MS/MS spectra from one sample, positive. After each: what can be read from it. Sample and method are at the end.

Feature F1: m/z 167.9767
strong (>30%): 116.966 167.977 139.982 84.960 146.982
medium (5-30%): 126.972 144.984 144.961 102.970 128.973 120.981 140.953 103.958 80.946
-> Reads as inorganic or metal-containing ion. Estimated probability 0.80. Observed at 11.6 min.

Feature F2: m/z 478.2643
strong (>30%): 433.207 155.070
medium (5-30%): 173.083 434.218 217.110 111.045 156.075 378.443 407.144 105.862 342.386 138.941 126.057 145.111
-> Neutral losses: C2H7N to 433.207. By mass alone: 111.045 C6H7O2+. Tentative formulas, best first: C22H40NO10+ (60% of fragment height). Observed at 11.8 min.

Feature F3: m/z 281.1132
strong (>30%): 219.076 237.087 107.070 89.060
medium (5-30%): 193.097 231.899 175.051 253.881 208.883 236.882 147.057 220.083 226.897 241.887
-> By mass alone: 107.070 C4H11O3+, 89.060 C4H9O2+. Tentative formulas, best first: C13H17N2O5+ (52% of fragment height). Observed at 11.7 min.

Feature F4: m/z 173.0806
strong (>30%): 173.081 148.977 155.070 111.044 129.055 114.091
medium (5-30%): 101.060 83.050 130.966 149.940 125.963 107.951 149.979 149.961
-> Ion formula C8H13O4+; adduct and structure open. May be an in-source fragment. Estimated probability 0.99. Observed at 11.6 min.
Annotated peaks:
83.050: C5H7O+ loss of C3H6O3
101.060: C5H9O2+ loss of C3H4O2
111.044: C6H7O2+ loss of C2H6O2
129.055: C6H9O3+ loss of C2H4O

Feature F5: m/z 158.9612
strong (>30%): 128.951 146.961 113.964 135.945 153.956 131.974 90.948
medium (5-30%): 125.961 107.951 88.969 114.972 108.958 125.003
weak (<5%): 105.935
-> Reads as inorganic or metal-containing ion. Estimated probability 0.80. Observed at 11.6 min.

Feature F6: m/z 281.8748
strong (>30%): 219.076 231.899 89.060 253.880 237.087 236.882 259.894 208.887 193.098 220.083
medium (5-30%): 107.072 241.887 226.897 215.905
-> Reads as inorganic or metal-containing ion. Estimated probability 0.80. Observed at 11.6 min.

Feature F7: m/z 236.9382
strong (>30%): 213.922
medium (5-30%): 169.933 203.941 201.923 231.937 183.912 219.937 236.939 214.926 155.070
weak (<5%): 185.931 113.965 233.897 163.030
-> Reads as inorganic or metal-containing ion. Estimated probability 0.80. Observed at 11.4 min.

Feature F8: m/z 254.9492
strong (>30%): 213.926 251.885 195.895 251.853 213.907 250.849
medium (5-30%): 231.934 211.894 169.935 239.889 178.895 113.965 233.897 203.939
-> Reads as inorganic or metal-containing ion. Estimated probability 0.80. Observed at 11.5 min.

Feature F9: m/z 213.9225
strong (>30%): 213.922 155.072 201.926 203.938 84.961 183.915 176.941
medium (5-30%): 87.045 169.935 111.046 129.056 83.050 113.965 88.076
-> Reads as iron adduct ion (FeC5H3N2O2Cl+). Estimated probability 0.87. Observed at 11.8 min.

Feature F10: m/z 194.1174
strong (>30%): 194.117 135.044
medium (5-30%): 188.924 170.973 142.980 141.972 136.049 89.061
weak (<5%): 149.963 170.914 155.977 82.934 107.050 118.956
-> Ion formula C11H16NO2+; adduct and structure open. Observed at 11.8 min.

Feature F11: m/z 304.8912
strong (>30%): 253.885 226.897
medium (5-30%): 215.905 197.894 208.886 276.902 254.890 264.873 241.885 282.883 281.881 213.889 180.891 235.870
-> Reads as inorganic or metal-containing ion. Estimated probability 0.80. Observed at 11.6 min.

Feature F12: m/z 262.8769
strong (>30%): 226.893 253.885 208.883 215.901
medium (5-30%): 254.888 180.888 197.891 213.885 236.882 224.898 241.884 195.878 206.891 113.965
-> Reads as inorganic or metal-containing ion. Estimated probability 0.80. Observed at 11.4 min.

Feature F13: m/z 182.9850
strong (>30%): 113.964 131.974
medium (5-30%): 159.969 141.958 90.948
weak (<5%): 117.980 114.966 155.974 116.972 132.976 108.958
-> Reads as inorganic or metal-containing ion. Estimated probability 0.80. Observed at 11.5 min.

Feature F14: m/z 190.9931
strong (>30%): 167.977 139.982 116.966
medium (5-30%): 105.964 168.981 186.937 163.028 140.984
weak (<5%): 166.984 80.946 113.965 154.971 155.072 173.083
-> Reads as inorganic or metal-containing ion. Estimated probability 0.80. Observed at 11.5 min.

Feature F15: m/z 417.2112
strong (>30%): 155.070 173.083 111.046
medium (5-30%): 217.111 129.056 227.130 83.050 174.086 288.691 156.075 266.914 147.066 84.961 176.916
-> By mass alone: 129.056 C6H9O3+, 83.050 C5H7O+. Observed at 11.8 min.

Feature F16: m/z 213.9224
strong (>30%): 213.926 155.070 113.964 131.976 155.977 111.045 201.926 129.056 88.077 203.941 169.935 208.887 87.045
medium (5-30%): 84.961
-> Reads as inorganic or metal-containing ion. Estimated probability 0.80. Observed at 11.4 min.

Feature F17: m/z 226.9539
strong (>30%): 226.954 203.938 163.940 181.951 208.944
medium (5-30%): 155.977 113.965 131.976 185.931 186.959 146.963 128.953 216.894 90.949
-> Reads as inorganic or metal-containing ion. Estimated probability 0.80. Observed at 11.5 min.

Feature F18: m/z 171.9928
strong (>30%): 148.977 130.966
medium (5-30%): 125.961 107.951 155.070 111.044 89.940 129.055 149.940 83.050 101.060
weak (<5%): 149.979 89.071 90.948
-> Reads as inorganic or metal-containing ion. Estimated probability 0.80. Observed at 11.5 min.

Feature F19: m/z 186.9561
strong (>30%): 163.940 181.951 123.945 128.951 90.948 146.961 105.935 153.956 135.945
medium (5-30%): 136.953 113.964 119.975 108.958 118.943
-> Reads as inorganic or metal-containing ion. Estimated probability 0.80. Observed at 11.7 min.

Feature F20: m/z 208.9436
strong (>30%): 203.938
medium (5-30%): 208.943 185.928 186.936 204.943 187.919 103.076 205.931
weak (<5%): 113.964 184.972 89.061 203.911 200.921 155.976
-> Reads as inorganic or metal-containing ion. Estimated probability 0.80. Observed at 11.5 min.

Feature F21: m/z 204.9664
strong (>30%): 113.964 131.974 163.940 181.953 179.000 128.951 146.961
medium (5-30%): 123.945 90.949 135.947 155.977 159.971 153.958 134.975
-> Reads as inorganic or metal-containing ion. Estimated probability 0.80. Observed at 11.4 min.

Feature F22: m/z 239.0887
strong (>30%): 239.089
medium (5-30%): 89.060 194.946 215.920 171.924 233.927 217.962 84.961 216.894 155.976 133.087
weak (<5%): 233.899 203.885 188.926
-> Ion formula C10H16NaO5+; adduct and structure open. This ion alone may not settle the call. Observed at 11.8 min.

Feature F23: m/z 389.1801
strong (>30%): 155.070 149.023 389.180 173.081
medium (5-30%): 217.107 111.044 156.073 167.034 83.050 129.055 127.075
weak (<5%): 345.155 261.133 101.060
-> [M+H]+ of C18H28O9; best candidate, uncertain: 1,4,7,14,17-pentaoxacyclotricosane-8,13,18,23-tetrone, O=C1CCCCC(=O)OCCOC(=O)CCCCC(=O)OCCOCCO1. Estimated probability 0.65. Observed at 11.8 min.
Candidates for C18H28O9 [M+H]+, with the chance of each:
1,4,7,14,17-pentaoxacyclotricosane-8,13,18,23-tetrone, O=C1CCCCC(=O)OCCOC(=O)CCCCC(=O)OCCOCCO1 65%
something else 35%
Annotated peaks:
83.050: C5H7O+
111.044: C6H7O2+
127.075: C7H11O2+
129.055: C6H9O3+
149.023: C8H5O3+
167.034: C8H7O4+
217.107: C10H17O5+ loss of C8H12O4
261.133: C12H21O6+ loss of C6H8O3
345.155: C16H25O8+ loss of C2H4O
389.180: C18H29O9+ precursor

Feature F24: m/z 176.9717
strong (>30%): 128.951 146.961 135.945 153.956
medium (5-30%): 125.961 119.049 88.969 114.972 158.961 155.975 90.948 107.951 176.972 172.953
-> Reads as inorganic or metal-containing ion. Estimated probability 0.80. Observed at 11.5 min.

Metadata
Organism or sample type: Homo sapiens
Acquired on: Q Exactive
Preparation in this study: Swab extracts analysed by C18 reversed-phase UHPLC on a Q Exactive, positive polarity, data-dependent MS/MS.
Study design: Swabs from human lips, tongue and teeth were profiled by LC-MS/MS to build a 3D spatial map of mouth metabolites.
Method: C18 RP-UHPLC, Q Exactive, positive mode
Material: mouth swab
Study: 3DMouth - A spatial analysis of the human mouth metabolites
